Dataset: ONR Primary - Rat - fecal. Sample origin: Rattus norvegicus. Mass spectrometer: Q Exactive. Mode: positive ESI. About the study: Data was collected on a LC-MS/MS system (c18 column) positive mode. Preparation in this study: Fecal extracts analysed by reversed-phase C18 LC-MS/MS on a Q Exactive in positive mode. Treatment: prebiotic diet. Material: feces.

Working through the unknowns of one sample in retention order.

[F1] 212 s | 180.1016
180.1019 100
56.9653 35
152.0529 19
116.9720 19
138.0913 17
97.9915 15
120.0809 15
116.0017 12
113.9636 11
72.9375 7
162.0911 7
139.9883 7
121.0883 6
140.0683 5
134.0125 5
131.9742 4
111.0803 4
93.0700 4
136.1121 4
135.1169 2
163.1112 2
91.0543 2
Ion formula probably C10H14NO2+.

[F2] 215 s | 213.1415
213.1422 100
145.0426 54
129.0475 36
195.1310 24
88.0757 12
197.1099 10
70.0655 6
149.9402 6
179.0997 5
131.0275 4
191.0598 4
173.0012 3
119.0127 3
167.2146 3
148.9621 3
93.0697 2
Losses from the precursor: H2O to 195.1310. By mass alone: 70.0655 C4H8N+.

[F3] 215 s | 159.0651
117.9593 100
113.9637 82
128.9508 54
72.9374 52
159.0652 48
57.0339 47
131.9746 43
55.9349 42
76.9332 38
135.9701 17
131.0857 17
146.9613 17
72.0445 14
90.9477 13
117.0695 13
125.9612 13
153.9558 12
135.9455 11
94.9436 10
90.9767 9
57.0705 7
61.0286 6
Ion formula probably C7H11O4+. This scan alone may not settle the call.

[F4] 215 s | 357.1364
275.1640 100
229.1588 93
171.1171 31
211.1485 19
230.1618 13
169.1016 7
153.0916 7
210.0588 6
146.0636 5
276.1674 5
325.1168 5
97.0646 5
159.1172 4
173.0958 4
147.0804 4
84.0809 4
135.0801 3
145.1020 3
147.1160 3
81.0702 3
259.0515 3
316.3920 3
Ion formula probably C17H25O6S+. This ion alone may not settle the call. Estimated probability 0.50.
Peak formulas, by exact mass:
- 275.1640: C17H23O3+
- 229.1588: C16H21O+
- 211.1485: C16H19+
- 173.0958: C12H13O+
- 171.1171: C13H15+
- 169.1016: C13H13+
- 159.1172: C12H15+
- 153.0916: C9H13O2+
- 97.0646: C6H9O+

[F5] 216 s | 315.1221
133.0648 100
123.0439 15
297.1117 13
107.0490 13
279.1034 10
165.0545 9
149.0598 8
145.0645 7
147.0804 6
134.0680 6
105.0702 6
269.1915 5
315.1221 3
[M+H]+ of C18H18O5; a weak lead is 6-Hydroxyenterolactone, O=C1OCC(Cc2cccc(O)c2)C1Cc1cc(O)ccc1O or something close to it. Class: Furanoid lignans. Estimated probability 0.52.
Peak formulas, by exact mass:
- 315.1221: precursor
- 297.1117: C18H17O4+
- 165.0545: C9H9O3+
- 149.0598: C9H9O2+
- 147.0804: C10H11O+
- 145.0645: C10H9O+
- 133.0648: C9H9O+
- 123.0439: C7H7O2+
- 107.0490: C7H7O+
- 105.0702: C8H9+
Candidates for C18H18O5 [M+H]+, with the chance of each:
- 26% 5-Hydroxyenterolactone, O=C1OCC(Cc2cccc(O)c2)C1Cc1cc(O)cc(O)c1
- 10% 4'-Hydroxyenterolactone, O=C1OCC(Cc2ccc(O)c(O)c2)C1Cc1cccc(O)c1
- 8% 4-Hydroxyenterolactone, O=C1OCC(Cc2cccc(O)c2)C1Cc1ccc(O)c(O)c1
- 4% 6'-Hydroxyenterolactone, O=C1OCC(Cc2cc(O)ccc2O)C1Cc1cccc(O)c1
- 4% 6-Hydroxyenterolactone, O=C1OCC(Cc2cccc(O)c2)C1Cc1cc(O)ccc1O
- 48% something else

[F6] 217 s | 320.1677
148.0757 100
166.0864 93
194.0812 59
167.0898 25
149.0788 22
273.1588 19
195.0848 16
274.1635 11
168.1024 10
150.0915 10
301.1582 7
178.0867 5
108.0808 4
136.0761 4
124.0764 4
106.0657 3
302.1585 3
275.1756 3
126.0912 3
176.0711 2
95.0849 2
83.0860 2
Ion formula probably C17H23N2O4+. What was isolated is the M+1 isotope of that ion. Estimated probability 0.73.

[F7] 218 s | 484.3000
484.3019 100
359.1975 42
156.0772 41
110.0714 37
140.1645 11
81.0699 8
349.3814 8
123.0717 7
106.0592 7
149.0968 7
Ion formula probably C24H42N3O7+. This scan alone may not settle the call. Estimated probability 0.67.
Peak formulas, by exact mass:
- 484.3019: precursor
- 156.0772: C6H10N3O2+
- 149.0968: C10H13O+
- 110.0714: C5H8N3+
- 81.0699: C6H9+

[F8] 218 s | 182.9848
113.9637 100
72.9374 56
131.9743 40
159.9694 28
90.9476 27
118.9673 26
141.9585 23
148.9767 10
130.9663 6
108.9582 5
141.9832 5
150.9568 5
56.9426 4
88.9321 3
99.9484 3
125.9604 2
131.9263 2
Likely inorganic or metal-containing ion. Estimated probability 0.80.

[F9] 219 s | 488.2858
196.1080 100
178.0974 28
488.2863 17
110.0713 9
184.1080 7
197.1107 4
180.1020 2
By mass alone: 110.0713 C5H8N3+. Ranked ion formulas (unconfirmed): C25H38N5O5+, score 0.11.

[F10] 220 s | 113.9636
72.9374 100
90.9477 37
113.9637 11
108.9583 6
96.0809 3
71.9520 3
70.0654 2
Probably not a sample metabolite as such: iron adduct ion, FeC2H4NO+. Estimated probability 0.97.

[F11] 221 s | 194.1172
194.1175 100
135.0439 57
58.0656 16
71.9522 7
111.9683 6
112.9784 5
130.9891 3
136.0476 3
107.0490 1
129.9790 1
Ion C11H16NO2+, likely [M]+ of C11H16NO2; structure open. Estimated probability 0.81.
Peak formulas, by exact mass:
- 194.1175: precursor
- 135.0439: C8H7O2+
- 58.0656: C3H8N+
Candidates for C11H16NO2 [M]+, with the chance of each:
- 48% (4-carboxyphenyl)methyl-trimethylazanium, C[N+](C)(C)Cc1ccc(C(=O)O)cc1
- 3% (3-carboxyphenyl)methyl-trimethylazanium, C[N+](C)(C)Cc1cccc(C(=O)O)c1
- 49% something else

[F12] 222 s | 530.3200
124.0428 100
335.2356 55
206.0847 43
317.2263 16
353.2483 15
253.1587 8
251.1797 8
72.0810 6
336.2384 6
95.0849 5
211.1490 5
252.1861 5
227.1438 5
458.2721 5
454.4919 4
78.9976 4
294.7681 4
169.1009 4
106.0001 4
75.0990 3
By mass alone: 95.0849 C7H11+, 72.0810 C4H10N+.

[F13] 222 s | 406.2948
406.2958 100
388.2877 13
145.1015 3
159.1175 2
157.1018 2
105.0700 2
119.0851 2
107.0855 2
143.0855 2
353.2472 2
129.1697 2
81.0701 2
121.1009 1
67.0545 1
Ion formula probably C24H40NO4+. Estimated probability 0.87.
Peak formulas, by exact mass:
- 406.2958: precursor
- 353.2472: C24H33O2+
- 159.1175: C12H15+
- 157.1018: C12H13+
- 145.1015: C11H13+
- 143.0855: C11H11+
- 121.1009: C9H13+
- 119.0851: C9H11+
- 107.0855: C8H11+
- 105.0700: C8H9+
- 81.0701: C6H9+
- 67.0545: C5H7+

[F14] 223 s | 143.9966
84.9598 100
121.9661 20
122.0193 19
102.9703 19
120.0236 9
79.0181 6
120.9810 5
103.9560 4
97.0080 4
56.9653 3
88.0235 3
Likely inorganic or metal-containing ion. Estimated probability 0.80.

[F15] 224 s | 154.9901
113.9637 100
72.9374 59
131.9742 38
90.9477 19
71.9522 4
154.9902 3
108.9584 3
Likely inorganic or metal-containing ion. Estimated probability 0.80.

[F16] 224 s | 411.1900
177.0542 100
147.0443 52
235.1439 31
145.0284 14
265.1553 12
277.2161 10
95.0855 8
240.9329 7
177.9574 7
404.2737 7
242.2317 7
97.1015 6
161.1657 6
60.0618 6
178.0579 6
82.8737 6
Tentatively COc1cc(C=CC(=O)NCCCCNC(=O)C=Cc2ccc(O)cc2)ccc1O (C23H26N2O5, [M+H]+). Class: Cinnamic acids and derivatives. Estimated probability 0.69.
Peak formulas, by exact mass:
- 265.1553: C14H21N2O3+
- 235.1439: C13H19N2O2+
- 177.0542: C10H9O3+
- 147.0443: C9H7O2+
- 145.0284: C9H5O2+
- 97.1015: C7H13+
- 95.0855: C7H11+
Candidates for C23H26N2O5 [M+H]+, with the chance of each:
- 69% COc1cc(C=CC(=O)NCCCCNC(=O)C=Cc2ccc(O)cc2)ccc1O
- 4% Coumaroyl feruloylputrescine, COc1cc(C=CC(=O)N(CCCCN)C(=O)C=Cc2ccc(O)cc2)ccc1O
- 27% something else

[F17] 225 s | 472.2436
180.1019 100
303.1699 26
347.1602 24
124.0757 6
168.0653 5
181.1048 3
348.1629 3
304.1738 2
The ion is C25H34N3O6+. This scan alone may not settle the call. Estimated probability 0.93.
Peak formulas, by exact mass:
- 347.1602: C18H23N2O5+
- 303.1699: C17H23N2O3+
- 180.1019: C10H14NO2+
- 168.0653: C8H10NO3+
- 124.0757: C7H10NO+

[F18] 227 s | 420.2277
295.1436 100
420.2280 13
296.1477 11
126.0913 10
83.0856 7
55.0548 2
Ion C25H30N3O3+, likely [M+H]+ of C25H29N3O3; structure open. Estimated probability 0.70.
Peak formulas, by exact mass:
- 420.2280: precursor
- 295.1436: C18H19N2O2+
- 126.0913: C7H12NO+
- 83.0856: C6H11+

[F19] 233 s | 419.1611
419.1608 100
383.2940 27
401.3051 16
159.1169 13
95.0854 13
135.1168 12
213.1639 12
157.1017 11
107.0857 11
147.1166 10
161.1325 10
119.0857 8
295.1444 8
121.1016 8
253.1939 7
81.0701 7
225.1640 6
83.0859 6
By mass alone: 161.1325 C12H17+, 159.1169 C12H15+, 157.1017 C12H13+, 147.1166 C11H15+, 135.1168 C10H15+, 121.1016 C9H13+, 119.0857 C9H11+, 107.0857 C8H11+, 95.0854 C7H11+, 83.0859 C6H11+, 81.0701 C6H9+.

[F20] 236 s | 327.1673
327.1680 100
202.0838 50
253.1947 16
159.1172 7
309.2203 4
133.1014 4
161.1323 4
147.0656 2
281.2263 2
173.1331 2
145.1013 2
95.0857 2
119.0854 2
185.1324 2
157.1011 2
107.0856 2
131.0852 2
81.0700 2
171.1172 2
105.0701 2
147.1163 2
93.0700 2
By mass alone: 161.1323 C12H17+, 159.1172 C12H15+, 133.1014 C10H13+.

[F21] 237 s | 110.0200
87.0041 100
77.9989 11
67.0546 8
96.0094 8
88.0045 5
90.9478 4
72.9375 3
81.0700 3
Probably not a sample metabolite as such: magnesium adduct ion, MgC2H4N3O+. This scan alone may not settle the call. Estimated probability 0.90.

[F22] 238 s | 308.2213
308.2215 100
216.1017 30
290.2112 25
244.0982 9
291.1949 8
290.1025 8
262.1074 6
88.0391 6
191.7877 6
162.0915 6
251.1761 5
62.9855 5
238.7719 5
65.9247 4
The ion is C18H30NO3+. This scan alone may not settle the call.
